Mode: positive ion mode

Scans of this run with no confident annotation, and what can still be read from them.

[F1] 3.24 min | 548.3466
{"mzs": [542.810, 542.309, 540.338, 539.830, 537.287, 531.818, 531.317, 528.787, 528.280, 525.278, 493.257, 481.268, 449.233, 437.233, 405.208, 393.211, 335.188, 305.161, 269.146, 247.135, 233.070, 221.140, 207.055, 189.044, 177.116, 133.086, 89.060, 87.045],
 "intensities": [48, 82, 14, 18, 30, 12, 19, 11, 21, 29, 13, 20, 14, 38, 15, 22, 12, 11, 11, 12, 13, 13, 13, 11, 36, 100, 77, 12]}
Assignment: By mass alone: 133.086 C6H13O3+, 89.060 C4H9O2+. Possible markers: 133.086 (polyethylene glycol unit), 89.060 (polyethylene glycol unit).

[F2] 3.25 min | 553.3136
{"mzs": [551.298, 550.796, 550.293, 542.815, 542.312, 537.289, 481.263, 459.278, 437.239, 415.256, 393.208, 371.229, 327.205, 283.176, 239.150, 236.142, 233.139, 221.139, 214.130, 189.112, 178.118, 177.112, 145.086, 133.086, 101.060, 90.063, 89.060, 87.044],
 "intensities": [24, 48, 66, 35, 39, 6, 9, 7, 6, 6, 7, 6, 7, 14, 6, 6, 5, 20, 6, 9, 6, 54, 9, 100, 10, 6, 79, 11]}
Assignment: By mass alone: 145.086 C7H13O3+, 133.086 C6H13O3+, 101.060 C5H9O2+, 89.060 C4H9O2+, 87.044 C4H7O2+. Possible markers: 133.086 (polyethylene glycol unit), 89.060 (polyethylene glycol unit).

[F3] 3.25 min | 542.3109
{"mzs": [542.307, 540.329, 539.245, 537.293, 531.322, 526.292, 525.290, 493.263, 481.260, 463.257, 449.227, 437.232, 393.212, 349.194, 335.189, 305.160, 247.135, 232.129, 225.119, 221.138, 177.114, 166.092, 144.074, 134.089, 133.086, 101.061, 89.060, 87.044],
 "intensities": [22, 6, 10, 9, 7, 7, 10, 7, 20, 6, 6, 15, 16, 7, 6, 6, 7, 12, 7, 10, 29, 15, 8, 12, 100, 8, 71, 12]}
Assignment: By mass alone: 133.086 C6H13O3+, 87.044 C4H7O2+. Possible markers: 133.086 (polyethylene glycol unit).

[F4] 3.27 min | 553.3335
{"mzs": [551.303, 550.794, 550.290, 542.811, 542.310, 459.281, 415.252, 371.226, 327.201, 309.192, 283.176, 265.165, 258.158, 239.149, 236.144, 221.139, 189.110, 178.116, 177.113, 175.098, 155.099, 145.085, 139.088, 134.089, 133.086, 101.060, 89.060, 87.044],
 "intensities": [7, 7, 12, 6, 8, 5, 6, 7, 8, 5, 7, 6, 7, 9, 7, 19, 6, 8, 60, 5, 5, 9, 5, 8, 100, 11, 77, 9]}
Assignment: By mass alone: 133.086 C6H13O3+, 101.060 C5H9O2+, 89.060 C4H9O2+, 87.044 C4H7O2+. Possible markers: 133.086 (polyethylene glycol unit), 89.060 (polyethylene glycol unit).

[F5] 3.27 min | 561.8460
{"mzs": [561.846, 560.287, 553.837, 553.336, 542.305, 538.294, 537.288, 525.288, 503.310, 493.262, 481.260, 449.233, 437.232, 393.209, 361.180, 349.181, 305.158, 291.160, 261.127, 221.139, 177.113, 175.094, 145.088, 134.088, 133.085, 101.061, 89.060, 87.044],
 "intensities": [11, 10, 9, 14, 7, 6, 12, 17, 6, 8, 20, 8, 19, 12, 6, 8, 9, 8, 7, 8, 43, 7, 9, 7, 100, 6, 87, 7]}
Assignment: By mass alone: 89.060 C4H9O2+, 87.044 C4H7O2+. Possible markers: 89.060 (polyethylene glycol unit).

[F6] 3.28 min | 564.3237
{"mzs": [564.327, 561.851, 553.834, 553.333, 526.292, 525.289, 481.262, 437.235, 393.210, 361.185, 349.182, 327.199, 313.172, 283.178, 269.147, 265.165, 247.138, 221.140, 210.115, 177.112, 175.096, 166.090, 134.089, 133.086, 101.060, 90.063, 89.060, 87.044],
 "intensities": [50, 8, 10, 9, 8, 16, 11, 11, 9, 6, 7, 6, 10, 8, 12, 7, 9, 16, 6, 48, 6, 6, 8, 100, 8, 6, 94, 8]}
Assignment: By mass alone: 133.086 C6H13O3+, 89.060 C4H9O2+, 87.044 C4H7O2+. Possible markers: 133.086 (polyethylene glycol unit), 89.060 (polyethylene glycol unit).

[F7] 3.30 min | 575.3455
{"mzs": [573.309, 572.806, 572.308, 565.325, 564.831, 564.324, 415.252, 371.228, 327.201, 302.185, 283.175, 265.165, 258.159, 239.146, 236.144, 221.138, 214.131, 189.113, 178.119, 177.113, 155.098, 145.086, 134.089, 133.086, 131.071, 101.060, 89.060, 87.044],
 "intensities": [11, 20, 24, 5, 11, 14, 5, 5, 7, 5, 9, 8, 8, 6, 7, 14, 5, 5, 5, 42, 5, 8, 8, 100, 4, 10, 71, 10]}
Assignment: By mass alone: 145.086 C7H13O3+, 133.086 C6H13O3+, 101.060 C5H9O2+, 89.060 C4H9O2+, 87.044 C4H7O2+. Possible markers: 133.086 (polyethylene glycol unit), 89.060 (polyethylene glycol unit).

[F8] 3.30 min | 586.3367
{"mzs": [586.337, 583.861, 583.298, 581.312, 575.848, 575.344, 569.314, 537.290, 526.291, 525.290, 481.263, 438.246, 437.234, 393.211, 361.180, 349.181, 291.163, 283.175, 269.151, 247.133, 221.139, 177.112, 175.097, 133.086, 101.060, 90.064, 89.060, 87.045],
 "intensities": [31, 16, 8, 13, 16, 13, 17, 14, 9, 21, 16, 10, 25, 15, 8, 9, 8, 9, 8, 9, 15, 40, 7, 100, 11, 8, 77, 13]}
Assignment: By mass alone: 133.086 C6H13O3+, 101.060 C5H9O2+, 89.060 C4H9O2+, 87.045 C4H7O2+. Possible markers: 133.086 (polyethylene glycol unit), 89.060 (polyethylene glycol unit).

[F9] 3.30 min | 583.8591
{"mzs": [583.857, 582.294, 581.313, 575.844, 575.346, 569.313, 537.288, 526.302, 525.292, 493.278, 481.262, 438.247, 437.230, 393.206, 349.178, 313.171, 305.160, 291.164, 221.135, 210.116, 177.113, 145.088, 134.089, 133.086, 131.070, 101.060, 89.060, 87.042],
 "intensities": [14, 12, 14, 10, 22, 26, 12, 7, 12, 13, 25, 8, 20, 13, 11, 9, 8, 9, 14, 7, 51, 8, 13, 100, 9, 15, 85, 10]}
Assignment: By mass alone: 133.086 C6H13O3+, 131.070 C6H11O3+, 101.060 C5H9O2+, 89.060 C4H9O2+. Possible markers: 133.086 (polyethylene glycol unit), 89.060 (polyethylene glycol unit).

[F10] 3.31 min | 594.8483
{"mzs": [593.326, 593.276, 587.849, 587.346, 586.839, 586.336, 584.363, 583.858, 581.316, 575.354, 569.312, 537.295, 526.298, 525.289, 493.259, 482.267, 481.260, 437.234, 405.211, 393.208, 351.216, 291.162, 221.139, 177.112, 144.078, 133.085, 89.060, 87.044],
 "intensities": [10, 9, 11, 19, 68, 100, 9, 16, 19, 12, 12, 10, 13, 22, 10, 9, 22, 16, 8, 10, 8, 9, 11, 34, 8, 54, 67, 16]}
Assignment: By mass alone: 89.060 C4H9O2+, 87.044 C4H7O2+. Possible markers: 89.060 (polyethylene glycol unit).

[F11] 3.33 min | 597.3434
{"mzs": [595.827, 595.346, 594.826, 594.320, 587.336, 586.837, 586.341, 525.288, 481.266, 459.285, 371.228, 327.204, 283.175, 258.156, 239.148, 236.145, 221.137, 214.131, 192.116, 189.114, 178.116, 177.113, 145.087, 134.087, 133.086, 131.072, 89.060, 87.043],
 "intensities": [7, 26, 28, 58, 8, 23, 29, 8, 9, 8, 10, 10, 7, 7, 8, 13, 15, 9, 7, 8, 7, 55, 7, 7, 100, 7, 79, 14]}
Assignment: By mass alone: 133.086 C6H13O3+, 89.060 C4H9O2+. Possible markers: 133.086 (polyethylene glycol unit), 89.060 (polyethylene glycol unit).

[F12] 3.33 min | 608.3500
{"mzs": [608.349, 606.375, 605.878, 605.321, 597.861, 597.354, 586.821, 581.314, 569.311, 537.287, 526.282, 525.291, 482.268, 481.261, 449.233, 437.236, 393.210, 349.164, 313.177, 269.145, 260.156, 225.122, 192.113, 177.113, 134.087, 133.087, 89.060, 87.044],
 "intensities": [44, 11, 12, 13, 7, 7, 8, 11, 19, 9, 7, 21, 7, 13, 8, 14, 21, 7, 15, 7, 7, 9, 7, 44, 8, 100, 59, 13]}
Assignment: By mass alone: 89.060 C4H9O2+, 87.044 C4H7O2+. Possible markers: 89.060 (polyethylene glycol unit).

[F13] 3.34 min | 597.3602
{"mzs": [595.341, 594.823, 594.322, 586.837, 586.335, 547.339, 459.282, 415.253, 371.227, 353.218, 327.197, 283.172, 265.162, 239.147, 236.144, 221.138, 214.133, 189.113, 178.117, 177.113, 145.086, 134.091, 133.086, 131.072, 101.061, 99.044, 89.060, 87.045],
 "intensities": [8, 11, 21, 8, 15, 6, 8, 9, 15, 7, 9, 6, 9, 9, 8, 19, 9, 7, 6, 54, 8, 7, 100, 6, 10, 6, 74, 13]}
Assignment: By mass alone: 145.086 C7H13O3+, 133.086 C6H13O3+, 99.044 C5H7O2+, 89.060 C4H9O2+, 87.045 C4H7O2+. Possible markers: 133.086 (polyethylene glycol unit), 89.060 (polyethylene glycol unit).

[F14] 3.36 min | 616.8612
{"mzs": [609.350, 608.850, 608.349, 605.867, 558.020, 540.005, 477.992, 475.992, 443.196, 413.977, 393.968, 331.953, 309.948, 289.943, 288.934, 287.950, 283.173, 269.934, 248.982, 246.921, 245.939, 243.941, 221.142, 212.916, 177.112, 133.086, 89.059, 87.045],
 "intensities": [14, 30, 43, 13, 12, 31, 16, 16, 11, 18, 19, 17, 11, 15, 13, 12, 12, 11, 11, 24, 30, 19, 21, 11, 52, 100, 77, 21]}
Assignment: Reads as inorganic or metal-containing ion. A better scan would help confirm this. Estimated probability 0.78.

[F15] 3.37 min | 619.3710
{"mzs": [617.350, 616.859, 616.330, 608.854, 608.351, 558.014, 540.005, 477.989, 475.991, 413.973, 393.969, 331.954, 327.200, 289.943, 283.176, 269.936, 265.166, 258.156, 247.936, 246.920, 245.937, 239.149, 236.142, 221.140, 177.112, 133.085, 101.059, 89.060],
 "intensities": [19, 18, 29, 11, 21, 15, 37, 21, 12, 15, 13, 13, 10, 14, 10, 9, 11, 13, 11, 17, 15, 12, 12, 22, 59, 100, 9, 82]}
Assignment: By mass alone: 101.059 C5H9O2+, 89.060 C4H9O2+. Possible markers: 89.060 (polyethylene glycol unit).

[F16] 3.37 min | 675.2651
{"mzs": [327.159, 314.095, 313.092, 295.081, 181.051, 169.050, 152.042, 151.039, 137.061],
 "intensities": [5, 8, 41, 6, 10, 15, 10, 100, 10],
 "assignment": ["C20H23O4+", "", "C14H17O8+", "C14H15O7+", "", "C8H9O4+", "", "C8H7O3+", ""]}
Assignment: Tentatively COc1cc(CC(CO)C(CO)Cc2ccc(OC3OC(COC(=O)c4ccc(O)c(OC)c4)C(O)C(O)C3O)c(OC)c2)ccc1O or a related isomer (C34H42O14, [M+H]+). Estimated probability 0.52.
Candidates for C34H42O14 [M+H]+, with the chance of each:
  COc1cc(CC(CO)C(CO)Cc2ccc(OC3OC(COC(=O)c4ccc(O)c(OC)c4)C(O)C(O)C3O)c(OC)c2)ccc1O, p=0.41
  other, p=0.59

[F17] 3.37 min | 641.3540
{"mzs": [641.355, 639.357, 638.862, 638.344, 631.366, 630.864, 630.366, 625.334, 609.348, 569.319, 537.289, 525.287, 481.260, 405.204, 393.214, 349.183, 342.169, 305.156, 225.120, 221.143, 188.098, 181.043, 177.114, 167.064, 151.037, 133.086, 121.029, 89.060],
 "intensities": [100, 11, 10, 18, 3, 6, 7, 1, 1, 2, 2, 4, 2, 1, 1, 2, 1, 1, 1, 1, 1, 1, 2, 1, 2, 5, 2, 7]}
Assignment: By mass alone: 133.086 C6H13O3+, 89.060 C4H9O2+. Possible markers: 133.086 (polyethylene glycol unit), 89.060 (polyethylene glycol unit).

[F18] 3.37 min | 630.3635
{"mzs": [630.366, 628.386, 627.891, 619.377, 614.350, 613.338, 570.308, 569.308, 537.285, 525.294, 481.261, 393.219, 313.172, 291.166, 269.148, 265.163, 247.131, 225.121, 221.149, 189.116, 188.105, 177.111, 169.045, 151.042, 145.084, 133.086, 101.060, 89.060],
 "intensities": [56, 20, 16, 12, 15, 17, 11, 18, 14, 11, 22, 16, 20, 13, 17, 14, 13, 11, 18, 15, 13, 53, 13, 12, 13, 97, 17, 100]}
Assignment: Precursor loses NH3 to 613.338. By mass alone: 133.086 C6H13O3+, 89.060 C4H9O2+. Possible markers: 133.086 (polyethylene glycol unit), 89.060 (polyethylene glycol unit).

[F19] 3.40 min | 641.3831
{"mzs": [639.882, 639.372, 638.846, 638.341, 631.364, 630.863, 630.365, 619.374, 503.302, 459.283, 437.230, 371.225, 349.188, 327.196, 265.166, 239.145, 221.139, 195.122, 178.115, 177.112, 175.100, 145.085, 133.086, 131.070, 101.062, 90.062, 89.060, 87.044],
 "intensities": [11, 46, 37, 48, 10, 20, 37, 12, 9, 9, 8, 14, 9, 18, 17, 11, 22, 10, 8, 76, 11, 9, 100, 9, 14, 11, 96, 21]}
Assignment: By mass alone: 133.086 C6H13O3+, 131.070 C6H11O3+, 89.060 C4H9O2+, 87.044 C4H7O2+. Possible markers: 133.086 (polyethylene glycol unit), 89.060 (polyethylene glycol unit).
